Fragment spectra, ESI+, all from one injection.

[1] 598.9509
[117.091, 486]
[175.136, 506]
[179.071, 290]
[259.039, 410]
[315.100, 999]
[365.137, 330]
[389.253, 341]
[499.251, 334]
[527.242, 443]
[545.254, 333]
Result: Not annotated. It comes off at 8.4 min.

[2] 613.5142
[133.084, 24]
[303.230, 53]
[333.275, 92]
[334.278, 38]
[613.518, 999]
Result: [M+Na]+ of C38H70O4; a weak lead is 14-[(9Z,12Z)-octadeca-9,12-dienoyl]oxyicosanoic acid, CCCCCC=CCC=CCCCCCCCC(=O)OC(CCCCCC)CCCCCCCCCCCCC(=O)O or something close to it. A better scan would help confirm this. Confidence 0.51. It comes off at 11.1 min.
Peak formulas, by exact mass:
- m/z 613.518 C38H70NaO4+ precursor
- m/z 333.275 C20H38NaO2+
Ranked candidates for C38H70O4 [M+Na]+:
- CCCCCCCCC=CCCCCCCCCCC(=O)OC(CC=CCCCCCCCC(=O)O)CCCCCC, p=13%
- FAHFA 38:2, CCCCCCCCC=CCCCCCCCCCC(=O)OC(C=CCCCCCCCC)CCCCCCC(=O)O, p=8%
- 9-[(9Z,12Z)-octadeca-9,12-dienoyl]oxyicosanoic acid, CCCCCC=CCC=CCCCCCCCC(=O)OC(CCCCCCCCCCC)CCCCCCCC(=O)O, p=7%
- 14-[(9Z,12Z)-octadeca-9,12-dienoyl]oxyicosanoic acid, CCCCCC=CCC=CCCCCCCCC(=O)OC(CCCCCC)CCCCCCCCCCCCC(=O)O, p=6%
- 10-[(9Z,12Z)-octadeca-9,12-dienoyl]oxyicosanoic acid, CCCCCC=CCC=CCCCCCCCC(=O)OC(CCCCCCCCCC)CCCCCCCCC(=O)O, p=5%
- not listed, p=61%

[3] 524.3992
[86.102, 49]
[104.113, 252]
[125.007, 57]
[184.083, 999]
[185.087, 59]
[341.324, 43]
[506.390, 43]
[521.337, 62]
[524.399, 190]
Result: Candidate ion formulas, none certain: C27H58NO6S+ 0.13. It comes off at 7.1 min.

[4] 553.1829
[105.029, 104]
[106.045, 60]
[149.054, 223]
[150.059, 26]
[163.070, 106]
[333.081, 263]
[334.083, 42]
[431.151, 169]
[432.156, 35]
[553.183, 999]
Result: Candidate ion formulas, none certain: C24H33N4O7S2+ 0.15. It comes off at 6.8 min.

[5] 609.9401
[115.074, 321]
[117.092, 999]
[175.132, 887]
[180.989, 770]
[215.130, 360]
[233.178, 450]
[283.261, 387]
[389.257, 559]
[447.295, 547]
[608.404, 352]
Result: Unknown. It comes off at 8.4 min.

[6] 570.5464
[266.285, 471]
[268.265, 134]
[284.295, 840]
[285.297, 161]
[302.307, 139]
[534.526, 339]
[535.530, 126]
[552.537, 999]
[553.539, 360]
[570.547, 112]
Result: A weak lead: Cer 35:0;O3, C35H71NO4, [M+H]+. Confidence 0.52. It comes off at 10.6 min.
Peak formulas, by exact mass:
- m/z 570.547 C35H72NO4+ precursor
- m/z 552.537 C35H70NO3+ loss of H2O
- m/z 534.526 C35H68NO2+ loss of 2 H2O
- m/z 302.307 C18H40NO2+
- m/z 284.295 C18H38NO+
- m/z 268.265 C17H34NO+
- m/z 266.285 C18H36N+

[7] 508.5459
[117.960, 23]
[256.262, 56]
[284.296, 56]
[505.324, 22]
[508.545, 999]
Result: C34H70NO+; most likely C34H69NO as [M+H]+. No structure assigned. Confidence 0.77. It comes off at 11.9 min.
Peak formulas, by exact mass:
- m/z 508.545 C34H70NO+ precursor
- m/z 284.296 C18H38NO+
- m/z 256.262 C16H34NO+
Ranked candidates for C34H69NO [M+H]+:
- N-octadecylhexadecanamide, CCCCCCCCCCCCCCCCCCNC(=O)CCCCCCCCCCCCCCC, p=17%
- N-hexadecyloctadecanamide, CCCCCCCCCCCCCCCCCC(=O)NCCCCCCCCCCCCCCCC, p=7%
- not listed, p=76%

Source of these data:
Species: Homo sapiens
MS platform: maXis
Preparation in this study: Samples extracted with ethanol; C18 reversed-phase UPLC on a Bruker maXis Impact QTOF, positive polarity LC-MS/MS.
Clinical group: healthy late preterm infant
Material: feces
Method: C18 RP-UPLC maXis Impact positive mode
MassIVE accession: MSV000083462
